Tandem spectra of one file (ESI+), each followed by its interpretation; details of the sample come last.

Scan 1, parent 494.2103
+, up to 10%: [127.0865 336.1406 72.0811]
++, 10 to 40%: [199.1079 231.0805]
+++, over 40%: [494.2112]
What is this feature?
Small ions: 72.0811 C4H10N+. Candidate ion formulas, none certain: C27H32N3O4S+, score 0.42. Elutes at 0.4 min.

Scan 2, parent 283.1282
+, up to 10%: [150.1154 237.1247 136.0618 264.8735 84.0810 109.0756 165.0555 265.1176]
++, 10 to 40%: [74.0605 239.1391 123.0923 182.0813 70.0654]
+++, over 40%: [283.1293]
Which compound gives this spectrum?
[M+H]+ of C13H18N2O5; probably Thr-Tyr, CC(O)C(N)C(=O)NC(Cc1ccc(O)cc1)C(=O)O or a near isomer. Likely class: Carboxylic acids and derivatives. Confidence 0.73. Elutes at 0.5 min.
Annotated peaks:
- 283.1293 = precursor
- 265.1176 = C13H17N2O4+ (H2O lost)
- 239.1391 = C12H19N2O3+ (CO2 lost)
- 237.1247 = C12H17N2O3+ (CH2O2 lost)
- 182.0813 = C9H12NO3+
- 165.0555 = C9H9O3+
- 150.1154 = C9H14N2+•
- 123.0923 = C7H11N2+
- 109.0756 = C6H9N2+
- 84.0810 = C5H10N+
- 74.0605 = C3H8NO+
- 70.0654 = C4H8N+
Chance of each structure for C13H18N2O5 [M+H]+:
- Thr-Tyr, CC(O)C(N)C(=O)NC(Cc1ccc(O)cc1)C(=O)O: 73%
- not listed: 27%

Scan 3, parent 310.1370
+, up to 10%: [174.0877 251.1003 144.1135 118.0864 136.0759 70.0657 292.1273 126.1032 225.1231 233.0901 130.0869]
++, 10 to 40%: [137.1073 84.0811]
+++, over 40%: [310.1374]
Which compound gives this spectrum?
Best ion formula, uncertain: C12H21N3NaO5+. Another ion of the same compound would help confirm this. Confidence 0.59. Elutes at 0.3 min.
Annotated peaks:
- 310.1374 = precursor
- 292.1273 = C12H19N3NaO4+ (H2O lost)
- 251.1003 = C10H16N2NaO4+ (C2H5NO lost)
- 233.0901 = C10H14N2NaO3+ (C2H7NO2 lost)
- 225.1231 = C11H17N2O3+ (CH4NNaO2 lost)
- 174.0877 = C6H12N3O3+
- 144.1135 = C6H14N3O+
- 137.1073 = C8H13N2+
- 136.0759 = C8H10NO+
- 130.0869 = C6H12NO2+
- 126.1032 = C6H12N3+
- 118.0864 = C5H12NO2+
- 84.0811 = C5H10N+
- 70.0657 = C4H8N+

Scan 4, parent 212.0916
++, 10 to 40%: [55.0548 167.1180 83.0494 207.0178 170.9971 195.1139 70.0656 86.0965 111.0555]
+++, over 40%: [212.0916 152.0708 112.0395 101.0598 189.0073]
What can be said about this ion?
Ion C10H14NO4+, likely [M+H]+ of C10H13NO4; structure open. Confidence 0.80. Elutes at 0.4 min.
Annotated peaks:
- 212.0916 = precursor
- 152.0708 = C8H10NO2+ (C2H4O2 lost)
- 112.0395 = C5H6NO2+
- 101.0598 = C5H9O2+
- 83.0494 = C5H7O+
- 70.0656 = C4H8N+
- 55.0548 = C4H7+

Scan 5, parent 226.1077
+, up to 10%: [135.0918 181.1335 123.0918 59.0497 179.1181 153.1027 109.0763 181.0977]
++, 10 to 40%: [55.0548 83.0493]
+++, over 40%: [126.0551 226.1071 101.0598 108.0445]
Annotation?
Ion C11H16NO4+, likely [M+H]+ of C11H15NO4; structure open. Confidence 0.80. Elutes at 0.4 min.
Annotated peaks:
- 226.1071 = precursor
- 126.0551 = C6H8NO2+
- 108.0445 = C6H6NO+
- 101.0598 = C5H9O2+
- 83.0493 = C5H7O+
- 59.0497 = C3H7O+
- 55.0548 = C4H7+
Chance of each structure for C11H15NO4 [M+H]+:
- 5-(3-hydroxy-2-methyl-4-oxo-1-pyridinyl)pentanoic acid, Cc1c(O)c(=O)ccn1CCCCC(=O)O: 24%
- not listed: 76%

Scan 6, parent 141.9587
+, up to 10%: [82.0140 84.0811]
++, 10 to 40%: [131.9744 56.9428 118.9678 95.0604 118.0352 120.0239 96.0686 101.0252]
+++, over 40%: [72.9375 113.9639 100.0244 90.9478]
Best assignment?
Reads as inorganic or metal-containing ion. Confidence 0.80. Elutes at 0.4 min.

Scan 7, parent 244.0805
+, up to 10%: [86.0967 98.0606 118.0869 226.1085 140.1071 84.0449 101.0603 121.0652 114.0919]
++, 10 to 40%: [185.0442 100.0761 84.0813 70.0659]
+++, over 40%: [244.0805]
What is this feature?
Best ion formula, uncertain: C8H15NNaO6+. This scan alone may not settle the call. Confidence 0.53. Elutes at 0.5 min.
Annotated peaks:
- 244.0805 = precursor
- 185.0442 = C8H9O5+ (H6NNaO lost)
- 121.0652 = C8H9O+
- 118.0869 = C5H12NO2+
- 114.0919 = C6H12NO+
- 101.0603 = C5H9O2+
- 100.0761 = C5H10NO+
- 98.0606 = C5H8NO+
- 86.0967 = C5H12N+
- 84.0813 = C5H10N+
- 84.0449 = C4H6NO+
- 70.0659 = C4H8N+
Chance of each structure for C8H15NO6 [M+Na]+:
- N-acetylglucosamine, CC(=O)NC1C(O)OC(CO)C(O)C1O: 11%
- CN(C=O)C1C(O)OC(CO)C(O)C1O: 6%
- N-Acetyl-D-Mannosamine, CC(=O)NC(C=O)C(O)C(O)C(O)CO: 4%
- not listed: 79%

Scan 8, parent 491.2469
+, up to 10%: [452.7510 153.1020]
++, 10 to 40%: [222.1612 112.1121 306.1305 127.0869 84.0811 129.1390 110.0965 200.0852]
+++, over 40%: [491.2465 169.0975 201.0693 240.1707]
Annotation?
Small ions: 169.0975 C8H13N2O2+, 129.1390 C7H17N2+, 127.0869 C6H11N2O+, 112.1121 C7H14N+, 110.0965 C7H12N+, 84.0811 C5H10N+. Candidate ion formulas, none certain: C28H35N4O2S+, score 0.08. Elutes at 0.3 min.

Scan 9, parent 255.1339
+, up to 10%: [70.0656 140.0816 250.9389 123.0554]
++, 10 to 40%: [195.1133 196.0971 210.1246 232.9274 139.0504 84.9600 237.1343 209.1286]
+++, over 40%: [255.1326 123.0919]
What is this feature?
Neutral losses: CH2O2 to 209.1286, C2H4O2 to 195.1133, C5H8O4 to 123.0919. Candidate ion formulas, none certain: C12H19N2O4+, score 0.75. If right, neutral C12H18N2O4, [M+H]+. If C12H19N2O4+: assigned ions: 209.1286 C11H17N2O2+, 196.0971 C10H14NO3+, 195.1133 C10H15N2O2+, 139.0504 C6H7N2O2+, 123.0919 C7H11N2+, 123.0554 C6H7N2O+, 70.0656 C4H8N+. Elutes at 0.4 min.

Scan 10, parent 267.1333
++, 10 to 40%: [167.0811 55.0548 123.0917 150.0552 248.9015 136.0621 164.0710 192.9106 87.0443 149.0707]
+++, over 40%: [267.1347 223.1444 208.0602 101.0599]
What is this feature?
Best ion formula, uncertain: C13H19N2O4+. Another ion of the same compound would help confirm this. Confidence 0.74. Elutes at 0.4 min.
Annotated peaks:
- 267.1347 = precursor
- 223.1444 = C12H19N2O2+ (CO2 lost)
- 208.0602 = C10H10NO4+ (C3H9N lost)
- 167.0811 = C8H11N2O2+
- 164.0710 = C9H10NO2+
- 150.0552 = C8H8NO2+
- 149.0707 = C8H9N2O+
- 123.0917 = C7H11N2+
- 101.0599 = C5H9O2+
- 87.0443 = C4H7O2+
- 55.0548 = C4H7+

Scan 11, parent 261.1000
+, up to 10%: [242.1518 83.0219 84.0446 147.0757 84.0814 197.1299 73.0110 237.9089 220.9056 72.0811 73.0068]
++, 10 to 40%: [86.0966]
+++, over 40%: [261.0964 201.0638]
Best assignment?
Small ions: 86.0966 C5H12N+, 84.0814 C5H10N+, 84.0446 C4H6NO+, 72.0811 C4H10N+. Elutes at 0.5 min.

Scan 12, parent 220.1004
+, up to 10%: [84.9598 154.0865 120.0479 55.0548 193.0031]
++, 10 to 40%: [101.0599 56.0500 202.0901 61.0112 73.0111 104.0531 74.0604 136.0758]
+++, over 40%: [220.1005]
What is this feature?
Ion C9H18NO3S+, likely [M+H]+ of C9H17NO3S; structure open. Confidence 0.76. Elutes at 0.3 min.
Annotated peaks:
- 220.1005 = precursor
- 202.0901 = C9H16NO2S+ (H2O lost)
- 154.0865 = C8H12NO2+ (CH6OS lost)
- 136.0758 = C8H10NO+ (CH8O2S lost)
- 120.0479 = C4H10NOS+
- 104.0531 = C4H10NS+
- 101.0599 = C5H9O2+
- 74.0604 = C3H8NO+
- 73.0111 = C3H5S+
- 61.0112 = C2H5S+
- 56.0500 = C3H6N+
- 55.0548 = C4H7+

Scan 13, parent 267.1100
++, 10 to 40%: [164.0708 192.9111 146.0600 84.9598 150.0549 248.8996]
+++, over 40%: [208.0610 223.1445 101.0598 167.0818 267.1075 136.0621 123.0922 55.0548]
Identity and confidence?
Small ions: 167.0818 C8H11N2O2+, 136.0621 C5H6N5+, 123.0922 C7H11N2+, 101.0598 C5H9O2+, 55.0548 C4H7+. Elutes at 0.4 min.

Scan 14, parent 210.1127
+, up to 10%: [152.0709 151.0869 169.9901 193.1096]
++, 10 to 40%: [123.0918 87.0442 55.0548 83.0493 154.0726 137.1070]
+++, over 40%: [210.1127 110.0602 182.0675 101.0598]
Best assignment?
Ion C11H16NO3+, likely [M+H]+ of C11H15NO3; structure open. Confidence 0.80. Elutes at 0.5 min.
Annotated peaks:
- 210.1127 = precursor
- 152.0709 = C8H10NO2+ (C3H6O lost)
- 110.0602 = C6H8NO+
- 101.0598 = C5H9O2+
- 87.0442 = C4H7O2+
- 83.0493 = C5H7O+
- 55.0548 = C4H7+

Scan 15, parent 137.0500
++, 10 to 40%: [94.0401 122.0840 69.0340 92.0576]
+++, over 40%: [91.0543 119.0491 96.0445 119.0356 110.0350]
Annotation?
Not annotated. Elutes at 0.3 min.

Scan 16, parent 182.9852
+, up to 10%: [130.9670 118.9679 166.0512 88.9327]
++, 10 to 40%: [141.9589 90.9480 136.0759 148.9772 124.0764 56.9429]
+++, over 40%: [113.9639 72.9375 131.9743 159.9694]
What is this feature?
Reads as inorganic or metal-containing ion. Confidence 0.80. Elutes at 0.6 min.

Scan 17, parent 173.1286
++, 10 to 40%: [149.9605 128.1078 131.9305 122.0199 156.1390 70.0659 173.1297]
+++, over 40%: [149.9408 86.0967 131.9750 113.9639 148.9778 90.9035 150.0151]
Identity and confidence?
Ion formula C8H17N2O2+; adduct and structure open. This scan alone may not settle the call. Much of the strong signal is not assigned to this ion. Elutes at 0.5 min.

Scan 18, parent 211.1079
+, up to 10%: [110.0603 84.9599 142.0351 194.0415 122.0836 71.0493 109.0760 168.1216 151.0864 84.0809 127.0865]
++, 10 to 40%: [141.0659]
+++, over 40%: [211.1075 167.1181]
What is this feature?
Ion formula C10H15N2O3+; adduct and structure open. This scan alone may not settle the call. Confidence 0.97. Elutes at 0.3 min.
Annotated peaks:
- 211.1075 = precursor
- 167.1181 = C9H15N2O+ (CO2 lost)
- 151.0864 = C8H11N2O+ (C2H4O2 lost)
- 141.0659 = C6H9N2O2+ (C4H6O lost)
- 127.0865 = C6H11N2O+ (C4H4O2 lost)
- 110.0603 = C6H8NO+
- 109.0760 = C6H9N2+
- 84.0809 = C5H10N+
- 71.0493 = C4H7O+

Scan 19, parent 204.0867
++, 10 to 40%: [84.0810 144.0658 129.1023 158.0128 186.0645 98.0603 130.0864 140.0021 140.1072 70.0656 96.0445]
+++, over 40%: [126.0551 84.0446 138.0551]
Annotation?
Likely N-acetylglucosamine, CC(=O)NC1C(O)OC(CO)C(O)C1O (C8H15NO6, [M+H-H2O]+). Confidence 0.73. Elutes at 0.3 min.
Annotated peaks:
- 144.0658 = C6H10NO3+ (C2H4O2 lost)
- 138.0551 = C7H8NO2+ (CH6O3 lost)
- 130.0864 = C6H12NO2+ (C2H2O3 lost)
- 126.0551 = C6H8NO2+ (C2H6O3 lost)
- 98.0603 = C5H8NO+
- 96.0445 = C5H6NO+
- 84.0810 = C5H10N+
- 84.0446 = C4H6NO+
- 70.0656 = C4H8N+
Chance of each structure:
- N-acetylglucosamine, CC(=O)NC1C(O)OC(CO)C(O)C1O as [M+H-H2O]+: 73%
- N-Acetyl-D-Mannosamine, CC(=O)NC(C=O)C(O)C(O)C(O)CO as [M+H-H2O]+: 6%
- CC1=NC2C(O1)OC(CO)C(O)C2O as [M+H]+: 3%
- not listed: 18%

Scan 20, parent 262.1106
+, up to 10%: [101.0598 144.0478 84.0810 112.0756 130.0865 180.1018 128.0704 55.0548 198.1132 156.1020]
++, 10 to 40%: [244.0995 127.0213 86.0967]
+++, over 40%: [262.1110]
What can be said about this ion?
Ion formula C11H20NO4S+; adduct and structure open. This scan alone may not settle the call. Confidence 0.92. Elutes at 0.4 min.
Annotated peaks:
- 262.1110 = precursor
- 244.0995 = C11H18NO3S+ (H2O lost)
- 198.1132 = C10H16NO3+ (CH4OS lost)
- 180.1018 = C10H14NO2+ (CH6O2S lost)
- 156.1020 = C8H14NO2+
- 144.0478 = C6H10NOS+
- 130.0865 = C6H12NO2+
- 128.0704 = C6H10NO2+
- 127.0213 = C6H7OS+
- 112.0756 = C6H10NO+
- 101.0598 = C5H9O2+
- 86.0967 = C5H12N+
- 84.0810 = C5H10N+
- 55.0548 = C4H7+

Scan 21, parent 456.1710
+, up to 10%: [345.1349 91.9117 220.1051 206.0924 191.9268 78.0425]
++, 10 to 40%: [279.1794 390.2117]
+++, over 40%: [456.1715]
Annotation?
Ion C17H31N5NaO4S2+, likely [M+Na]+ of C17H31N5O4S2; structure open. Another ion of the same compound would help confirm this. Confidence 0.79. Elutes at 0.4 min.
Annotated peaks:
- 456.1715 = precursor
- 390.2117 = C17H29N5NaO4+ (H2S2 lost)
- 279.1794 = C12H24N4NaO2+
- 206.0924 = C10H12N3O2+

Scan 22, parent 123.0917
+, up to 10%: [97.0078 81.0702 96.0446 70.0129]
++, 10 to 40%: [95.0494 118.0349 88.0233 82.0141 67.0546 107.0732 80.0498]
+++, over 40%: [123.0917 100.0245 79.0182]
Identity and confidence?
Small ions: 81.0702 C6H9+, 80.0498 C5H6N+, 67.0546 C5H7+. Elutes at 0.5 min.

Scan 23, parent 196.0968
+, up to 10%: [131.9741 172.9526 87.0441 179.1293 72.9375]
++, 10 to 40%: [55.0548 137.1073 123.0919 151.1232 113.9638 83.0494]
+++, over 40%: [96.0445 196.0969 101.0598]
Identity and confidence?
Ion C10H14NO3+, likely [M+H]+ of C10H13NO3; structure open. Confidence 0.74. Elutes at 0.4 min.
Annotated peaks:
- 196.0969 = precursor
- 101.0598 = C5H9O2+ (C5H5NO lost)
- 96.0445 = C5H6NO+
- 87.0441 = C4H7O2+
- 83.0494 = C5H7O+
- 55.0548 = C4H7+
Chance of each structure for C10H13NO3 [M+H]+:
- 5-(4-oxo-1-pyridinyl)pentanoic acid, O=C(O)CCCCn1ccc(=O)cc1: 10%
- not listed: 90%

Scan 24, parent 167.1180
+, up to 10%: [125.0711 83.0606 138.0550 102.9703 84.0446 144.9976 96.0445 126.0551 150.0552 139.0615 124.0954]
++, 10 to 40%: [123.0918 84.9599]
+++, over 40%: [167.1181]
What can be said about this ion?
Ion formula C9H15N2O+; adduct and structure open. This scan alone may not settle the call. Confidence 0.97. Elutes at 0.3 min.
Annotated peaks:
- 167.1181 = precursor
- 125.0711 = C6H9N2O+ (C3H6 lost)
- 123.0918 = C7H11N2+ (C2H4O lost)
- 96.0445 = C5H6NO+ (C4H9N lost)
- 84.0446 = C4H6NO+ (C5H9N lost)
- 83.0606 = C4H7N2+ (C5H8O lost)

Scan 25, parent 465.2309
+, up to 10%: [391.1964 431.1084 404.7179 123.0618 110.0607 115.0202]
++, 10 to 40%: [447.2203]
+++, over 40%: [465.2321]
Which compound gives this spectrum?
Neutral losses: H2O to 447.2203. Small ions: 110.0607 C6H8NO+. Elutes at 0.5 min.

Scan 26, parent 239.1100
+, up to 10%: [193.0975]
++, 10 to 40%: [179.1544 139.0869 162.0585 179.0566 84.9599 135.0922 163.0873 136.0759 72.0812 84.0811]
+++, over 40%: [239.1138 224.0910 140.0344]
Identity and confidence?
Small ions: 139.0869 C7H11N2O+, 84.0811 C5H10N+, 72.0812 C4H10N+. Elutes at 0.4 min.

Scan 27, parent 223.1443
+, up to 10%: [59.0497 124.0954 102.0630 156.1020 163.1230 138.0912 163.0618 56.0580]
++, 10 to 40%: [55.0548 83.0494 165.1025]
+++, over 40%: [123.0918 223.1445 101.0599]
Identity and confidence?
Best ion formula, uncertain: C12H19N2O2+. Confidence 0.84. Elutes at 0.5 min.
Annotated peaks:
- 223.1445 = precursor
- 165.1025 = C9H13N2O+ (C3H6O lost)
- 123.0918 = C7H11N2+
- 101.0599 = C5H9O2+
- 83.0494 = C5H7O+
- 59.0497 = C3H7O+
- 55.0548 = C4H7+

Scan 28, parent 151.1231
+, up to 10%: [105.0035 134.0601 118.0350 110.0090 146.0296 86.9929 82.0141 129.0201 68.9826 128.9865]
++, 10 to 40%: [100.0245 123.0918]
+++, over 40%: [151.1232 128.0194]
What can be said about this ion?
Ion formula C9H15N2+; adduct and structure open. This scan alone may not settle the call. Elutes at 0.4 min.

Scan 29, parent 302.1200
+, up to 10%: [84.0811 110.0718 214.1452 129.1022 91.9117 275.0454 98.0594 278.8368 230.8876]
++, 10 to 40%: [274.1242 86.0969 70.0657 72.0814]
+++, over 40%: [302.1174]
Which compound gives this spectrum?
Small ions: 86.0969 C5H12N+, 84.0811 C5H10N+, 72.0814 C4H10N+, 70.0657 C4H8N+. Elutes at 0.5 min.

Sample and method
Species: Rattus norvegicus
Instrument: Q Exactive
Preparation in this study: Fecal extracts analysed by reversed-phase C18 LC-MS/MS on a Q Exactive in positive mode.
This injection: material: feces; setting: normal light-dark cycle; treatment: control diet
Data set: ONR Primary - Rat - fecal
Accession: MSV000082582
